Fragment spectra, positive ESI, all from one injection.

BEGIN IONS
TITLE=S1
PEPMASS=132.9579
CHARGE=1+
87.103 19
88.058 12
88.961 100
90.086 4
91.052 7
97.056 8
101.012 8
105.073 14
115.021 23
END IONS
Reads as inorganic or metal-containing ion. This scan alone may not settle the call. tR 6.8 min.

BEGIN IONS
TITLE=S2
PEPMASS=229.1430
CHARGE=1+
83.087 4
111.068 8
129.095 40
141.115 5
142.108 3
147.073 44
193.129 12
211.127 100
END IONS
Tentative composition C12H21O4+. This scan alone may not settle the call. Much of the strong signal is not assigned to this ion. tR 6.8 min.

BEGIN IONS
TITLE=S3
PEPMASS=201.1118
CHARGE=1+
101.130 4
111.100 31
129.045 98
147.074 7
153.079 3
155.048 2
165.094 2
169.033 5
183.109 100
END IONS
Tentative composition C10H17O4+. This scan alone may not settle the call. Much of the strong signal is not assigned to this ion. tR 6.8 min.

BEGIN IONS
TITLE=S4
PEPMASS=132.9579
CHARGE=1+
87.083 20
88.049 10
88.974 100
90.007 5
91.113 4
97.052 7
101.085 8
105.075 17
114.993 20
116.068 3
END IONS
Reads as inorganic or metal-containing ion. This scan alone may not settle the call. tR 6.8 min.

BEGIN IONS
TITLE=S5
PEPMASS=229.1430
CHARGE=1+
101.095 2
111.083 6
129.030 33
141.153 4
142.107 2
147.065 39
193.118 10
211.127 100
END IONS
Tentative composition C12H21O4+. This scan alone may not settle the call. Much of the strong signal is not assigned to this ion. tR 6.8 min.

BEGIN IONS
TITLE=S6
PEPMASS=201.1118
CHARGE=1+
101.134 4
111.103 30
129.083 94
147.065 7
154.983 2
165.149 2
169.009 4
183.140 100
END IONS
Tentative composition C10H17O4+. This scan alone may not settle the call. Much of the strong signal is not assigned to this ion. tR 6.8 min.

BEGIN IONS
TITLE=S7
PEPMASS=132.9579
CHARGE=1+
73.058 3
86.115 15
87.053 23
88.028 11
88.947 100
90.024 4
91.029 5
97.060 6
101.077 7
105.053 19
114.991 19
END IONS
Reads as inorganic or metal-containing ion. This scan alone may not settle the call. tR 6.8 min.

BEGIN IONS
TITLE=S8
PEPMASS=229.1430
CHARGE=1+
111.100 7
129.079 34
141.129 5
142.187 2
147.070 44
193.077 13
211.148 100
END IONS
Composition C12H21O4+; not identified further. This scan alone may not settle the call. Much of the strong signal is not assigned to this ion. tR 6.9 min.

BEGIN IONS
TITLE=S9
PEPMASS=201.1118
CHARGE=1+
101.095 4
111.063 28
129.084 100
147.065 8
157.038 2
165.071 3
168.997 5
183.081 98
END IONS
Tentative composition C10H17O4+. This scan alone may not settle the call. Much of the strong signal is not assigned to this ion. tR 6.9 min.

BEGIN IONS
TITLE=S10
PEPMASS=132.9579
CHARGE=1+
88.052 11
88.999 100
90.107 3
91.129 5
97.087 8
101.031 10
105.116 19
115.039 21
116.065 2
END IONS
Reads as inorganic or metal-containing ion. This scan alone may not settle the call. tR 6.9 min.

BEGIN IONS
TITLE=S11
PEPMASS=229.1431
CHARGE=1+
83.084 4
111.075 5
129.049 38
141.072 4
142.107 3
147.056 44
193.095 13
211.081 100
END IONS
Tentative composition C12H21O4+. This scan alone may not settle the call. Much of the strong signal is not assigned to this ion. tR 6.9 min.

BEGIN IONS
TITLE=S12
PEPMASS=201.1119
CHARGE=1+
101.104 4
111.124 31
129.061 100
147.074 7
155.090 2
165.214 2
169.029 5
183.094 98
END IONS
Tentative composition C10H17O4+. This scan alone may not settle the call. Much of the strong signal is not assigned to this ion. tR 6.9 min.

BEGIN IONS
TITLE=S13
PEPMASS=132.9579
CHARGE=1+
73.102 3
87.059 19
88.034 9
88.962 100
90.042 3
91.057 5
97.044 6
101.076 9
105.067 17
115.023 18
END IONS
Reads as inorganic or metal-containing ion. This scan alone may not settle the call. tR 6.9 min.

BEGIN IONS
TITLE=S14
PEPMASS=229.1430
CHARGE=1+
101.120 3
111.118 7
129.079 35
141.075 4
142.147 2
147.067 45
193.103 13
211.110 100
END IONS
Composition C12H21O4+; not identified further. This scan alone may not settle the call. Much of the strong signal is not assigned to this ion. tR 6.9 min.

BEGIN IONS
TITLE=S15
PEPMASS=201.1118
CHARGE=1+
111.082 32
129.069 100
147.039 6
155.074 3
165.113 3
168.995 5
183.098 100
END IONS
Tentative composition C10H17O4+. This scan alone may not settle the call. tR 6.9 min.
Fragment ions: 111.082: C7H11O+ | 129.069: C10H9+

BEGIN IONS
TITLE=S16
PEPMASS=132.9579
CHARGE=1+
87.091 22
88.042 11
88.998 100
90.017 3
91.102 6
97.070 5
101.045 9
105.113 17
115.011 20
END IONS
Reads as inorganic or metal-containing ion. This scan alone may not settle the call. tR 6.9 min.

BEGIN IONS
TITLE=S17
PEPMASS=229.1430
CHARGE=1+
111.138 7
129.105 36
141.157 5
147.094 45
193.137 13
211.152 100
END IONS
Tentative composition C12H21O4+. This scan alone may not settle the call. Much of the strong signal is not assigned to this ion. tR 6.9 min.

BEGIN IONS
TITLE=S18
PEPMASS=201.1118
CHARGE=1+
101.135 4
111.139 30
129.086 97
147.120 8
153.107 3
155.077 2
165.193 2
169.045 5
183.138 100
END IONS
Tentative composition C10H17O4+. This scan alone may not settle the call. Much of the strong signal is not assigned to this ion. tR 6.9 min.

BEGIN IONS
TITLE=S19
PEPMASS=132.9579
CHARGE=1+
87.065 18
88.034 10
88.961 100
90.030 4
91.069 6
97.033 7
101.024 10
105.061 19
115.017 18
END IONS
Reads as inorganic or metal-containing ion. tR 6.9 min.

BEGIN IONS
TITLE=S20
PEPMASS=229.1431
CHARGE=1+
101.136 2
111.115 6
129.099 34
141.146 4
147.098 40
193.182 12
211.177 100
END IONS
Tentative composition C12H21O4+. This scan alone may not settle the call. Much of the strong signal is not assigned to this ion. tR 6.9 min.

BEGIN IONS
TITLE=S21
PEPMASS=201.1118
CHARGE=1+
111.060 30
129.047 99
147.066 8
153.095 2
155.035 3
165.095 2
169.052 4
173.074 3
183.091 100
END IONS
Tentative composition C10H17O4+. This scan alone may not settle the call. Much of the strong signal is not assigned to this ion. tR 6.9 min.

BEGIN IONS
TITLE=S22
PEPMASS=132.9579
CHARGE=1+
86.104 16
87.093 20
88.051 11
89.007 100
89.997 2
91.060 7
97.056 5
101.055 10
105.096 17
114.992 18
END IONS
Reads as inorganic or metal-containing ion. This scan alone may not settle the call. tR 6.9 min.

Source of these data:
Organism or sample type: Homo sapiens
Mass spectrometer: LTQ Orbitrap Velos (Thermo Scientific)
Material: maternal plasma
Dataset: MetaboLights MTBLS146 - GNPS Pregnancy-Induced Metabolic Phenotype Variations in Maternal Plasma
Tags: Homo sapiens
